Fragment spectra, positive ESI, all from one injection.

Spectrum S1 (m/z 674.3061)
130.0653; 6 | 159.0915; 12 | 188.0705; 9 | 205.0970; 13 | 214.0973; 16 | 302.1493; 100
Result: Ion formula probably C38H40N7O5+. Observed at 3.6 min.

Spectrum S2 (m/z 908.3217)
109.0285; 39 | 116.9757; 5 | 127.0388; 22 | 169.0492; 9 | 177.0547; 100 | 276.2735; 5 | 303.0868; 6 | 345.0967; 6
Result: Likely formula C42H50O21 ([M+NH4]+, ion C42H54NO21+). Class: Carboxylic acids and derivatives. Observed at 4.2 min.

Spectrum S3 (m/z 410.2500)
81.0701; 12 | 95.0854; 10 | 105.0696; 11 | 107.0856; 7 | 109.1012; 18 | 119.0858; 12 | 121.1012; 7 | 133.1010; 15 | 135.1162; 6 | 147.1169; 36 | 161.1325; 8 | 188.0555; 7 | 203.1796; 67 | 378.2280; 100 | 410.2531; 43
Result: By mass alone: 161.1325 C12H17+, 147.1169 C11H15+, 133.1010 C10H13+, 119.0858 C9H11+, 109.1012 C8H13+, 105.0696 C8H9+, 95.0854 C7H11+, 81.0701 C6H9+. No formula scored well. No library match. Observed at 3.7 min.

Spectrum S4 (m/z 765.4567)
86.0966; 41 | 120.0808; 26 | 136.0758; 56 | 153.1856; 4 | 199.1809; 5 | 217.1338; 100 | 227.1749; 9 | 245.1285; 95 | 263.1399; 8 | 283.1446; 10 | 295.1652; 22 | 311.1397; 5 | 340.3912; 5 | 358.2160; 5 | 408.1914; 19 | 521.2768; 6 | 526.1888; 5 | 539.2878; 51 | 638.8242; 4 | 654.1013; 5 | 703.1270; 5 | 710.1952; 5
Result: Ion formula probably C41H61N6O8+. Observed at 3.6 min.

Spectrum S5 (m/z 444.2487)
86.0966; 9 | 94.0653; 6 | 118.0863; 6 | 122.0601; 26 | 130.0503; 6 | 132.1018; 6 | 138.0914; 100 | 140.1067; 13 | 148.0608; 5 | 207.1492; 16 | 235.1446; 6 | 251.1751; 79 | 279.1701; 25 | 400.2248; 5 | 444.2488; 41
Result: By mass alone: 130.0503 C5H8NO3+, 118.0863 C5H12NO2+, 94.0653 C6H8N+, 86.0966 C5H12N+. Tentative formulas, best first: C24H34N3O5+ (98% of fragment height). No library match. Observed at 4.1 min.

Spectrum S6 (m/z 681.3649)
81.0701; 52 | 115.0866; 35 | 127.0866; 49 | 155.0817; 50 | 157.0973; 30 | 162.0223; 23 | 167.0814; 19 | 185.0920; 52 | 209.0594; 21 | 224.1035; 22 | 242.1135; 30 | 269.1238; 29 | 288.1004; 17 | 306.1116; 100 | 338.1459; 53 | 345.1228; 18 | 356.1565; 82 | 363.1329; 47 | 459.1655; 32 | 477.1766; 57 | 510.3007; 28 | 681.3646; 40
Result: By mass alone: 115.0866 C5H11N2O+, 81.0701 C6H9+. No formula scored well. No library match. Observed at 4.4 min.

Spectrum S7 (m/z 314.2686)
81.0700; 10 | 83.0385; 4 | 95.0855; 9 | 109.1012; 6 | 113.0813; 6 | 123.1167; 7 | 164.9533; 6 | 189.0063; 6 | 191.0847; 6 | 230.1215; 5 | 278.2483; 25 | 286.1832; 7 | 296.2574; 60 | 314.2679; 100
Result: Mass differences fit H2O to 296.2574, 2 H2O to 278.2483. Likely formula C18H35NO3 ([M+H]+, ion C18H36NO3+). Observed at 3.9 min.
Structure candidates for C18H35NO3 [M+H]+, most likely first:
Prosopinine, CCC(=O)CCCCCCCCCC1CCC(O)C(CO)N1, p=0.10
CC1NC(CCCCCCCCCCCC(=O)O)CCC1O, p=0.06
something else, p=0.84

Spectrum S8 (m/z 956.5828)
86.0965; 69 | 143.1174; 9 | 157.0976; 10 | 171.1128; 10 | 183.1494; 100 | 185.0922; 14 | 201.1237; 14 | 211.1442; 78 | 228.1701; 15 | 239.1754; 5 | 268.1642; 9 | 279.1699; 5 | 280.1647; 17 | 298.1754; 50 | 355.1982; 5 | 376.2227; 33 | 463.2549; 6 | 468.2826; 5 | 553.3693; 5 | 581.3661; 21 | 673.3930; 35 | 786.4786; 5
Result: Ion formula probably C48H78N9O11+. Observed at 3.8 min.

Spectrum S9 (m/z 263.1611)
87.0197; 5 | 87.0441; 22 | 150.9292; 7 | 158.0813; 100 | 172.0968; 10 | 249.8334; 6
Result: Ion formula probably C11H23N2O5+. Observed at 3.9 min.
Structure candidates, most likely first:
NCCOCCOCCNC(=O)CCCC(=O)O as [M+H]+, p=0.06
2-(butanoylamino)-5-ethoxy-5-oxopentanoic acid, CCCC(=O)NC(CCC(=O)OCC)C(=O)O as [M+NH4]+, p=0.06
something else, p=0.88

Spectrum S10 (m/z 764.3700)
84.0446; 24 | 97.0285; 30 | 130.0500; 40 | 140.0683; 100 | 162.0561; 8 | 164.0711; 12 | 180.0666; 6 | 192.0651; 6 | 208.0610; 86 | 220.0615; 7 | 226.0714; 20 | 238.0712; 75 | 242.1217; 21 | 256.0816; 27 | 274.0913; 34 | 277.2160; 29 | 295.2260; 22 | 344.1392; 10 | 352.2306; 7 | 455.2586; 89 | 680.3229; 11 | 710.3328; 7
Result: By mass alone: 130.0500 C5H8NO3+, 84.0446 C4H6NO+. Possible markers: 84.0446 (glutamate or glutamine fragment). No formula scored well. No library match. Observed at 4.0 min.

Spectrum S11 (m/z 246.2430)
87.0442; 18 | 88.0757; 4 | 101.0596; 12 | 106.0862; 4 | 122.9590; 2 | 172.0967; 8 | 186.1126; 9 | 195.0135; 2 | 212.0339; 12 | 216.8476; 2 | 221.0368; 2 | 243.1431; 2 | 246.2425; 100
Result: Composition C14H32NO2+; not identified further. Observed at 3.7 min.

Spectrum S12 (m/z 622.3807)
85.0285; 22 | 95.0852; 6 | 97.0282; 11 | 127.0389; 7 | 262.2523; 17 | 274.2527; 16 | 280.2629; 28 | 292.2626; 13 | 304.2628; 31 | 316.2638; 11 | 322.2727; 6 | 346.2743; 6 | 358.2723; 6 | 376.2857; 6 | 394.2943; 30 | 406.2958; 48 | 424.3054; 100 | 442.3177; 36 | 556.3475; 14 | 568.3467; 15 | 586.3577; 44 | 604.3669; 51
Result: Mass differences fit C6H12O6 to 442.3177. Likely formula C30H55NO12 ([M+H]+, ion C30H56NO12+). Observed at 4.5 min.

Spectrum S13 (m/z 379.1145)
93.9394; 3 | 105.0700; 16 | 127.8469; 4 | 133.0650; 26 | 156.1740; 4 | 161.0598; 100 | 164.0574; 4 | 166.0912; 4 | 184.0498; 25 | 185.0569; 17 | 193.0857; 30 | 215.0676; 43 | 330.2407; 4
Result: Ion formula probably C20H20NaO6+. Observed at 4.3 min.

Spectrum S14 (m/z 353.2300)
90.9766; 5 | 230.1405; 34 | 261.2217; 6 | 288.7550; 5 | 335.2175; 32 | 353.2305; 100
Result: Composition C18H34NaO5+; not identified further. This scan alone may not settle the call. Observed at 4.5 min.

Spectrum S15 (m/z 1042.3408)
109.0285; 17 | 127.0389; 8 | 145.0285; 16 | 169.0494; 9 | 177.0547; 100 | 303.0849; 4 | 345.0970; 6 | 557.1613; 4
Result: Likely formula C46H56O26 ([M+NH4]+, ion C46H60NO26+). Observed at 3.6 min.

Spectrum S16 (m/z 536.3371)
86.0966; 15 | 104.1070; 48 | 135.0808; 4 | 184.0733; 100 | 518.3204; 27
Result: Tentatively the lipid LPC 18:2;O (C26H50NO8P, [M+H]+). Observed at 4.3 min.

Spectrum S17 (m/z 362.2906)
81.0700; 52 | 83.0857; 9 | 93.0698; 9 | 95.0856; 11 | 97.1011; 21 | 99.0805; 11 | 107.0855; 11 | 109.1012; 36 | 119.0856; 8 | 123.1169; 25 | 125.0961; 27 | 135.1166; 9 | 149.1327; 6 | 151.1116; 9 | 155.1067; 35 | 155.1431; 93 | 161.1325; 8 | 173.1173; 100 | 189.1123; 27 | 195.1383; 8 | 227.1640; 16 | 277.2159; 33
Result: Tentatively the lipid FA 19:1;O3 (C19H36O5, [M+NH4]+). Observed at 4.3 min.

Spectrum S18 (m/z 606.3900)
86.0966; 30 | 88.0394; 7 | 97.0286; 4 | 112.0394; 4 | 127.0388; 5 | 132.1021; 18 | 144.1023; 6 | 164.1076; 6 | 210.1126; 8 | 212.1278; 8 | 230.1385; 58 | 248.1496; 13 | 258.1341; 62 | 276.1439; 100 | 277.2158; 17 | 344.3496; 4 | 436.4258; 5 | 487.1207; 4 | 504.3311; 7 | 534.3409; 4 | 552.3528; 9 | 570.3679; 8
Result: By mass alone: 164.1076 C10H14NO+, 144.1023 C7H14NO2+, 88.0394 C3H6NO2+, 86.0966 C5H12N+. Possible markers: 86.0966 (leucine or isoleucine immonium). No formula scored well. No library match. Observed at 3.7 min.

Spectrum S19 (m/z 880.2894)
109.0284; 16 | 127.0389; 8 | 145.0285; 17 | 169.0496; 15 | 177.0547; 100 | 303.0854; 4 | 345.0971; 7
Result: [M+NH4]+ of C40H46O21; a weak lead is COc1cc(C=CC(=O)OCC2OC(COC(C)=O)(OC3OC(COC(C)=O)C(O)C(OC(C)=O)C3OC(C)=O)C(OC(=O)C=Cc3ccc(O)c(OC)c3)C2O)ccc1O or something close to it. Observed at 4.2 min.
Structure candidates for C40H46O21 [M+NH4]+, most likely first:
COc1cc(C=CC(=O)OCC2OC(COC(C)=O)(OC3OC(COC(C)=O)C(OC(C)=O)C(O)C3OC(C)=O)C(OC(=O)C=Cc3ccc(O)c(OC)c3)C2O)ccc1O, p=0.30
COc1cc(C=CC(=O)OCC2OC(COC(C)=O)(OC3OC(COC(C)=O)C(O)C(OC(C)=O)C3OC(C)=O)C(OC(=O)C=Cc3ccc(O)c(OC)c3)C2O)ccc1O, p=0.19
COc1cc(C=CC(=O)OCC2OC(COC(C)=O)(OC3OC(COC(C)=O)C(OC(C)=O)C(OC(C)=O)C3O)C(OC(=O)C=Cc3ccc(O)c(OC)c3)C2O)ccc1O, p=0.09
something else, p=0.42

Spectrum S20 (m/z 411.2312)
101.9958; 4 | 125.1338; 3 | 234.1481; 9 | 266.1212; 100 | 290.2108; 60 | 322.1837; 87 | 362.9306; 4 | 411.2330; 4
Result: Tentative formulas, best first: C21H35N2O4S+ (89% of fragment height). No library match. Observed at 4.0 min.

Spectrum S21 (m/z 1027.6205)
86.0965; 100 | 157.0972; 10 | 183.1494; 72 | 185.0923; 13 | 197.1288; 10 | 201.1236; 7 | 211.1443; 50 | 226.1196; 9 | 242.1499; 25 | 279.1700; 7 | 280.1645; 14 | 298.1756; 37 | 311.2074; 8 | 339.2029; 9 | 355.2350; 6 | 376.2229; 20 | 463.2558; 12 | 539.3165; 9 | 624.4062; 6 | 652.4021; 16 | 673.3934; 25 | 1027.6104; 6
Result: Ion formula probably C51H83N10O12+. Observed at 3.8 min.

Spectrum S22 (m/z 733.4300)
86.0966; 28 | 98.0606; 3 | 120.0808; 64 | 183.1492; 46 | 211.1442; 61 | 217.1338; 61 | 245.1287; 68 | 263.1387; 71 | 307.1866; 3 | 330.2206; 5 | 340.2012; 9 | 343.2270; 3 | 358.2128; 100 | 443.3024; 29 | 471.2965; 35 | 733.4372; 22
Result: Likely formula C40H56N6O7 ([M+H]+, ion C40H57N6O7+). Observed at 3.7 min.

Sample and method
Organism or sample type: Zea mays
MS platform: Q-Exactive
Preparation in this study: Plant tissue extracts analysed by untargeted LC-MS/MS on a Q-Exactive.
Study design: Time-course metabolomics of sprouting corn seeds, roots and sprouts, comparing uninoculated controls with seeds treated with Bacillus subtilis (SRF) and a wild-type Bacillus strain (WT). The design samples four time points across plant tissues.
Material: seed
Time: time point T4
Treatment: uninoculated control
Dataset: Corn Time Laps II
Repository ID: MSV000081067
